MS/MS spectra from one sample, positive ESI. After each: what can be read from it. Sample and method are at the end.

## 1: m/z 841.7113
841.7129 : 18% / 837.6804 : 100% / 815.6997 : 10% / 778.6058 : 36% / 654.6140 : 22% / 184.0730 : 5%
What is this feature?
Best ion formula, uncertain: C49H98N2O6P+. Some main peaks are unassigned, so the spectrum may be mixed. Retention time: 8.6 min.

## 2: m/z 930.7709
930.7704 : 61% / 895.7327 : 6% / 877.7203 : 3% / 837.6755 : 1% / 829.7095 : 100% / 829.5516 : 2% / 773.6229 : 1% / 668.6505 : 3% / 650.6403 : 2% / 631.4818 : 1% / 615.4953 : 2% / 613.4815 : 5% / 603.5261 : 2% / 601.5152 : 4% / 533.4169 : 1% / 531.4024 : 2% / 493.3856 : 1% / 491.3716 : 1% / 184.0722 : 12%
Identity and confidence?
Likely formula C57H100O8 ([M+NH4]+, ion C57H104NO8+). A better scan would help confirm this. Estimated probability 0.83. Retention time: 8.8 min.
Assigned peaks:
  930.7704 C57H104NO8+ precursor
  895.7327 C57H99O7+ (loss of H2O + NH3)
  829.7095 C56H93O4+
  613.4815 C39H65O5+
  601.5152 C39H69O4+
  184.0722 C9H12O4+•

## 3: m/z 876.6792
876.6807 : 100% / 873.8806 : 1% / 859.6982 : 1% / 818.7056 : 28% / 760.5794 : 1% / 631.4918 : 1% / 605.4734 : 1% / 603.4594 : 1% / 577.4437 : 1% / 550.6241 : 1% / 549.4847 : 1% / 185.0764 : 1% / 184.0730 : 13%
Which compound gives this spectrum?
Best ion formula, uncertain: C52H95NO7P+. A better scan would help confirm this. Retention time: 8.6 min.

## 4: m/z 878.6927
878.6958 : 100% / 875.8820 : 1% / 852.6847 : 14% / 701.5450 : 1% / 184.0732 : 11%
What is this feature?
Tentatively the lipid PC O-44:5 (C52H96NO7P, [M+H]+). A better scan would help confirm this. Estimated probability 0.55. Retention time: 8.8 min.
Assigned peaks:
  878.6958 C52H97NO7P+ precursor
  852.6847 C50H95NO7P+ (loss of C2H2)
  701.5450 C40H78O7P+
  184.0732 C5H15NO4P+

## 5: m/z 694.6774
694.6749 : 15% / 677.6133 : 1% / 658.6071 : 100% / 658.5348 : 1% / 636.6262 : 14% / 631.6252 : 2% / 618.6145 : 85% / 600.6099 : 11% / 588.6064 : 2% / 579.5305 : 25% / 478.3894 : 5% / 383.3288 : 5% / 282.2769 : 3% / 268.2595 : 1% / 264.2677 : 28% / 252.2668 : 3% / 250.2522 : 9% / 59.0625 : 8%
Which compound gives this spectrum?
Likely inorganic or metal-containing ion. A better scan would help confirm this. Estimated probability 0.73. Retention time: 8.8 min.

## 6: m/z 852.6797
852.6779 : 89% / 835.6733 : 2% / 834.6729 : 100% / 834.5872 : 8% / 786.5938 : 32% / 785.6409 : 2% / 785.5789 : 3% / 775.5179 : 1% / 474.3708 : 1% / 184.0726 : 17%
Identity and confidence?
Tentatively the lipid PC O-42:4 (C50H94NO7P, [M+H]+). A better scan would help confirm this. Estimated probability 0.66. Retention time: 8.5 min.
Assigned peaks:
  852.6779 C50H95NO7P+ precursor
  834.6729 C50H93NO6P+ (loss of H2O)
  184.0726 C5H15NO4P+

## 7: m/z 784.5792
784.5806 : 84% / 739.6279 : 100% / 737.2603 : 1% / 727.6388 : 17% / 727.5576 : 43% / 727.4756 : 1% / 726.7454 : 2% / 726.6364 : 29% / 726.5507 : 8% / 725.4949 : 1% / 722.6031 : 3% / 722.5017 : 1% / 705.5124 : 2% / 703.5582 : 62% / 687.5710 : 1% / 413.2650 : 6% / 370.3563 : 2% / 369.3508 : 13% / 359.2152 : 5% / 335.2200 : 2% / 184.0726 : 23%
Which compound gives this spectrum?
Best ion formula, uncertain: C44H83NO8P+. A better scan would help confirm this. Retention time: 8.8 min.

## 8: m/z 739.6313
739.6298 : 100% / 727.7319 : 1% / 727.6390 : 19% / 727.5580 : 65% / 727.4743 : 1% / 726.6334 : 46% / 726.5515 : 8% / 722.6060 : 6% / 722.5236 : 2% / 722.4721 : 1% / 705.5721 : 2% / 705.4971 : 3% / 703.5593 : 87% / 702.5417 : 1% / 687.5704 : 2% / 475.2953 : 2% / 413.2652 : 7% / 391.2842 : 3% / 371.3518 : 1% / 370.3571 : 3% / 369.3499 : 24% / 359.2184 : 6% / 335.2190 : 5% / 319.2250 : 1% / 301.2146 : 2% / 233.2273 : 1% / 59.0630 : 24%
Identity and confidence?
Best ion formula, uncertain: C47H83N2O4+. Another ion of the same compound would help confirm this. Retention time: 8.8 min.

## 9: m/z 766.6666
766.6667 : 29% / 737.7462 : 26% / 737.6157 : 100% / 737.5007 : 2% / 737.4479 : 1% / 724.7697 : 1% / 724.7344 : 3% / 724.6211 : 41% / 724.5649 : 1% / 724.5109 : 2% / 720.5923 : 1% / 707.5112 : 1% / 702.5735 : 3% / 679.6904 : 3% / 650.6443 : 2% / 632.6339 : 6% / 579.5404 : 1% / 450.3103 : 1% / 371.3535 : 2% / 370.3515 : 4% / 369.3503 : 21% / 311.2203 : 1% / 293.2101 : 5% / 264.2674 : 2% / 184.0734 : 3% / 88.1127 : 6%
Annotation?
Neutral losses: C3H6 to 724.6211. Small ions: 88.1127 C5H14N+. No confident formula. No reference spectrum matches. Retention time: 8.9 min.

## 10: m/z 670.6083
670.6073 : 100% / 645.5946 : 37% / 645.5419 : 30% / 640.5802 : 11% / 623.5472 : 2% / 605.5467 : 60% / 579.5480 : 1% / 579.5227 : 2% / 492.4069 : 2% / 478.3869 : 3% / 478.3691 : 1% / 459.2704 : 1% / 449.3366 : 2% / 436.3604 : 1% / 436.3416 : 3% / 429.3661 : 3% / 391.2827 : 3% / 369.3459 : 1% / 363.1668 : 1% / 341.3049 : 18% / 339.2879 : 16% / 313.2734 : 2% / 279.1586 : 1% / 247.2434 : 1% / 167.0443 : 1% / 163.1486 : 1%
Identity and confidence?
Tentatively the lipid Cer 42:2;O2 (C42H81NO3, [M+Na]+). A better scan would help confirm this. Estimated probability 0.51. Retention time: 8.5 min.
Assigned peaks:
  670.6073 C42H81NNaO3+ precursor
  341.3049 C21H41O3+

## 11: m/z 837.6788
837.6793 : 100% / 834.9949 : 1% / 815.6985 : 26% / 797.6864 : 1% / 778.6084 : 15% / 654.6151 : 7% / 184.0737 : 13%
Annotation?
Best ion formula, uncertain: C47H95N2NaO6P+. Estimated probability 0.82. Retention time: 8.6 min.
Assigned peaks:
  837.6793 C47H95N2NaO6P+ precursor
  778.6084 C44H86NNaO6P+ (loss of C3H9N)

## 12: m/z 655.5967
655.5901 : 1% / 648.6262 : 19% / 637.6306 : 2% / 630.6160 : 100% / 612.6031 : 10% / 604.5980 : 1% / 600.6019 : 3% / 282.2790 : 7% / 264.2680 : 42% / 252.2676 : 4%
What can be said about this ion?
Likely inorganic or metal-containing ion. Estimated probability 0.80. Retention time: 8.5 min.

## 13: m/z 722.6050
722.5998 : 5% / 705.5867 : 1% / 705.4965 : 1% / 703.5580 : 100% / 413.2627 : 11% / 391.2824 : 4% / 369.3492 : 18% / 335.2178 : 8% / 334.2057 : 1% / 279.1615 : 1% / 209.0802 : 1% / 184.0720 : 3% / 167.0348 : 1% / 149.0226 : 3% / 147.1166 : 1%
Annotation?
Best ion formula, uncertain: C47H80NO4+. A better scan would help confirm this. Some main peaks are unassigned, so the spectrum may be mixed. Retention time: 8.8 min.

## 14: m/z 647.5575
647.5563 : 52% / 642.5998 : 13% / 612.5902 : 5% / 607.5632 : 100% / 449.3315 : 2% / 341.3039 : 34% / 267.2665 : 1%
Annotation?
Best ion formula, uncertain: C39H76NaO5+. Retention time: 8.9 min.
Assigned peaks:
  647.5563 C39H76NaO5+ precursor
  341.3039 C21H41O3+

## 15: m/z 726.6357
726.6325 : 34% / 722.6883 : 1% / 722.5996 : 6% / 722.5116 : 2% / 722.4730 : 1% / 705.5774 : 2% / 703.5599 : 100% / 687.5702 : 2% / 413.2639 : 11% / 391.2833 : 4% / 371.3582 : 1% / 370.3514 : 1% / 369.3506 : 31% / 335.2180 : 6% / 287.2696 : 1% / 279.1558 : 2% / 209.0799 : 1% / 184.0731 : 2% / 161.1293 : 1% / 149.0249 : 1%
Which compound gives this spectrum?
Best ion formula, uncertain: C47H84NO4+. A better scan would help confirm this. Some main peaks are unassigned, so the spectrum may be mixed. Retention time: 8.8 min.

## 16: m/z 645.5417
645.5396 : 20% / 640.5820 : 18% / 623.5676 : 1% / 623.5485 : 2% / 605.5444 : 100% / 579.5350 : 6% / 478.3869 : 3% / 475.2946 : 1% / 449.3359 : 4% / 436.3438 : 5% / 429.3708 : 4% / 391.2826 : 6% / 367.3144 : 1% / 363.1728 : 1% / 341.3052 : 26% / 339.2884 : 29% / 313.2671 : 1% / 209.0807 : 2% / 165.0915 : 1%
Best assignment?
Likely formula C39H74O5 ([M+Na]+, ion C39H74NaO5+). Class: Glycerolipids. Estimated probability 0.96. Retention time: 8.5 min.
Assigned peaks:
  645.5396 C39H74NaO5+ precursor
  579.5350 C37H71O4+ (loss of C2H3NaO)
  429.3708 C27H50NaO2+
  391.2826 C22H40NaO4+
  341.3052 C21H41O3+

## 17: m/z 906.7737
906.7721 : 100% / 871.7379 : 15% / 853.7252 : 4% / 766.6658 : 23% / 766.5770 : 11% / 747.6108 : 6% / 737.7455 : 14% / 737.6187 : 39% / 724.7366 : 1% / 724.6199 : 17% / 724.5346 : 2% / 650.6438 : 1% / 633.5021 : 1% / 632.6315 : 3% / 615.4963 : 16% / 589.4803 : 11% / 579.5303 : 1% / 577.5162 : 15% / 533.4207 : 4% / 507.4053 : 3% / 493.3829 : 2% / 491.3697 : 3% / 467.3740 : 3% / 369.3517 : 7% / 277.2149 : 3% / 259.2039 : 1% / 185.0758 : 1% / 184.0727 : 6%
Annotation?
The ion is C55H104NO8+. A better scan would help confirm this. Estimated probability 0.97. Retention time: 8.9 min.
Assigned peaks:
  906.7721 C55H104NO8+ precursor
  871.7379 C55H99O7+ (loss of H2O + NH3)
  853.7252 C55H97O6+ (loss of 2 H2O + NH3)
  747.6108 C46H83O7+
  737.6187 C44H83NO7+•
  632.6315 C42H82NO2+
  589.4803 C37H65O5+
  577.5162 C37H69O4+
  533.4207 C33H57O5+
  507.4053 C31H55O5+
  493.3829 C37H49+
  491.3697 C30H51O5+
  467.3740 C28H51O5+
  369.3517 C27H45+
  277.2149 C18H29O2+
  184.0727 C9H12O4+•

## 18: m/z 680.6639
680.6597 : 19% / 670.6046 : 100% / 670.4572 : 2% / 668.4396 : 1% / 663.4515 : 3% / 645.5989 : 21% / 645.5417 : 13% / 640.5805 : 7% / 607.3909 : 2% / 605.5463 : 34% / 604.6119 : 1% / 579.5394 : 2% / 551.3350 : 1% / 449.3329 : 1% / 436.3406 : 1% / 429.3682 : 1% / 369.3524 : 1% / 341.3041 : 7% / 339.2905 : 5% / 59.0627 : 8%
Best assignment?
Likely inorganic or metal-containing ion. A better scan would help confirm this. Estimated probability 0.77. Retention time: 8.5 min.

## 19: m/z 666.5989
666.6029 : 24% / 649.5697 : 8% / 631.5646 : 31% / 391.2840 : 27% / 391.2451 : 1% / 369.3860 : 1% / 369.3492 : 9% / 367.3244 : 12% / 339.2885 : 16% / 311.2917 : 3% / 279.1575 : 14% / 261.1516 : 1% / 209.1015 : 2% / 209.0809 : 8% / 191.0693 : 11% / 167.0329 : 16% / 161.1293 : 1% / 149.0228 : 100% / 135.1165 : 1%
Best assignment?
Best ion formula, uncertain: C41H80NO5+. Retention time: 8.6 min.
Assigned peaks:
  666.6029 C41H80NO5+ precursor
  631.5646 C41H75O4+ (loss of H2O + NH3)
  339.2885 C21H39O3+
  279.1575 C16H23O4+
  209.0809 C11H13O4+
  191.0693 C11H11O3+
  167.0329 C8H7O4+
  149.0228 C8H5O3+

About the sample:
Organism or sample type: Homo sapiens
Study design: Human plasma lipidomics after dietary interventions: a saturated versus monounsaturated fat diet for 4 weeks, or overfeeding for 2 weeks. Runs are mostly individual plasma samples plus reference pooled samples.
Material: plasma
Title: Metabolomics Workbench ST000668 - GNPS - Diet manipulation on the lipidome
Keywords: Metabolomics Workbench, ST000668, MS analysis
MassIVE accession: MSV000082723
